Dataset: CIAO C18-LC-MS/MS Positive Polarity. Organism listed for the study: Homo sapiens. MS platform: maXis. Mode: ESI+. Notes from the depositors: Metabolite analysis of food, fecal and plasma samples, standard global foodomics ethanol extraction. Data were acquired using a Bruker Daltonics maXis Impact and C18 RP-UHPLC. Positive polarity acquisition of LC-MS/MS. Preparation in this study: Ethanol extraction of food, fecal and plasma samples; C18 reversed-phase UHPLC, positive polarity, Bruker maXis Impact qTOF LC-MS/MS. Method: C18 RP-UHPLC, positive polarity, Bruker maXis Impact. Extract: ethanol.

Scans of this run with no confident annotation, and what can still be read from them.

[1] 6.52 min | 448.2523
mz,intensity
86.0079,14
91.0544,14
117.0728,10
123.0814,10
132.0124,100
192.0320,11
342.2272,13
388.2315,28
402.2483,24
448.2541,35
Tentative composition C25H38NO4S+. This scan alone may not settle the call.
Fragment ions: 91.0544 C7H7+; 117.0728 C6H13S+; 132.0124 C4H6NO2S+; 192.0320 C6H10NO4S+; 342.2272 C22H32NS+; 388.2315 C23H34NO2S+; 402.2483 C24H36NO2S+; 448.2541 precursor

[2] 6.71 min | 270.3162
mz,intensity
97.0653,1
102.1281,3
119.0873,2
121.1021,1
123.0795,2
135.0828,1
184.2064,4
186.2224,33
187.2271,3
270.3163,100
The ion is C18H40N+. This scan alone may not settle the call.
Fragment ions: 102.1281 C6H16N+; 184.2064 C12H26N+; 186.2224 C12H28N+; 270.3163 precursor

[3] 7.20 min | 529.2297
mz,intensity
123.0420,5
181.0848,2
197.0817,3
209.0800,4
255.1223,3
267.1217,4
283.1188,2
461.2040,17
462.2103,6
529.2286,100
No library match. Formula: undetermined.

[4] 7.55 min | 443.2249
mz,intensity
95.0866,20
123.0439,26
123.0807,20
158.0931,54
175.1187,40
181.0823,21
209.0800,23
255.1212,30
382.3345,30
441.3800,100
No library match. Formula: undetermined. Small ions: 95.0866 C7H11+.

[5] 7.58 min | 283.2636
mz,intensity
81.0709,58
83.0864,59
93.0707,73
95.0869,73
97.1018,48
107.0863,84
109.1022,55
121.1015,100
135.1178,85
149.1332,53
Likely formula C18H34O2 ([M+H]+, ion C18H35O2+).
Fragment ions: 81.0709 C6H9+; 83.0864 C6H11+; 93.0707 C7H9+; 97.1018 C7H13+; 107.0863 C8H11+; 109.1022 C8H13+; 121.1015 C9H13+; 135.1178 C10H15+; 149.1332 C11H17+

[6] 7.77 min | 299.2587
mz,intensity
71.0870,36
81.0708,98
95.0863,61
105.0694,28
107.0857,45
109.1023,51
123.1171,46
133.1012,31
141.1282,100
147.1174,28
[M+H]+ of C18H34O3; best candidate, uncertain: 10-Oxooctadecanoic acid, CCCCCCCCC(=O)CCCCCCCCC(=O)O.
Candidates for C18H34O3 [M+H]+, with the chance of each: 10-Oxooctadecanoic acid, CCCCCCCCC(=O)CCCCCCCCC(=O)O: 0.64; something else: 0.36
Fragment ions: 81.0708 C6H9+; 95.0863 C7H11+; 105.0694 C8H9+; 107.0857 C8H11+; 109.1023 C8H13+; 123.1171 C9H15+; 133.1012 C10H13+; 141.1282 C9H17O+; 147.1174 C11H15+

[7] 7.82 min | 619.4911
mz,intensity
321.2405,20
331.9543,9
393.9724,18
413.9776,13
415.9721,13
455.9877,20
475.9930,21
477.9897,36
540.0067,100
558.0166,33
Tentative composition C36H68NaO6+. This scan alone may not settle the call. Much of the strong signal is not assigned to this ion.

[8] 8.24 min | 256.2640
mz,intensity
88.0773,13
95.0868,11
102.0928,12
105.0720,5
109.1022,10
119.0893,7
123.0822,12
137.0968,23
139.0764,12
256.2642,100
The ion is C16H34NO+. This scan alone may not settle the call.

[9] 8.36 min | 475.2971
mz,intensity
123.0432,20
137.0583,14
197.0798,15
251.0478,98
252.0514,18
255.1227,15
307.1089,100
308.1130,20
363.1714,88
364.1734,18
[M+H]+ of C28H43O4P; best candidate, uncertain: bis(2,4-ditert-butylphenyl) hydrogen phosphate, CC(C)(C)c1ccc(OP(=O)(O)Oc2ccc(C(C)(C)C)cc2C(C)(C)C)c(C(C)(C)C)c1.
Candidates for C28H43O4P [M+H]+, with the chance of each: bis(2,4-ditert-butylphenyl) hydrogen phosphate, CC(C)(C)c1ccc(OP(=O)(O)Oc2ccc(C(C)(C)C)cc2C(C)(C)C)c(C(C)(C)C)c1: 0.65; something else: 0.35
Fragment ions: 307.1089 C16H20O4P+; 363.1714 C20H28O4P+

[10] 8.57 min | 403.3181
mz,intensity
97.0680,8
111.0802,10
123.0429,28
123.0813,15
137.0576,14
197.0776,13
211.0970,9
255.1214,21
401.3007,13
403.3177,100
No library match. Formula: undetermined.

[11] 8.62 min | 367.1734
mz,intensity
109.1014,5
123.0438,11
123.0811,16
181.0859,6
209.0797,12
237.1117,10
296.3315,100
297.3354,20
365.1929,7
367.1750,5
Tentative composition C17H28NaO7+. The call may need more than this one scan.

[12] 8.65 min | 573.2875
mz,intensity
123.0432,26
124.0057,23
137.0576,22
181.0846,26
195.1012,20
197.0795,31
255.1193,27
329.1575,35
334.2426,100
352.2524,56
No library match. Formula: undetermined.

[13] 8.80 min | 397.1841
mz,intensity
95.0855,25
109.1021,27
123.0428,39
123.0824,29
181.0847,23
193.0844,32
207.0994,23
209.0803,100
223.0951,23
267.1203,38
Likely formula C18H30O8 ([M+Na]+, ion C18H30NaO8+).
Fragment ions: 95.0855 C7H11+; 109.1021 C8H13+; 181.0847 C10H13O3+; 207.0994 C10H16NaO3+; 267.1203 C12H20NaO5+

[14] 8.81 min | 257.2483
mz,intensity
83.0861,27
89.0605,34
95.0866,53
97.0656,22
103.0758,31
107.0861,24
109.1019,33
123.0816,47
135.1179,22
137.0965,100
Likely formula C16H32O2 ([M+H]+, ion C16H33O2+).

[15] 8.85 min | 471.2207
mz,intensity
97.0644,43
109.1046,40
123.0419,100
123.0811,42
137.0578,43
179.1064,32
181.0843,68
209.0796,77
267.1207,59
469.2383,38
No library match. Formula: undetermined.
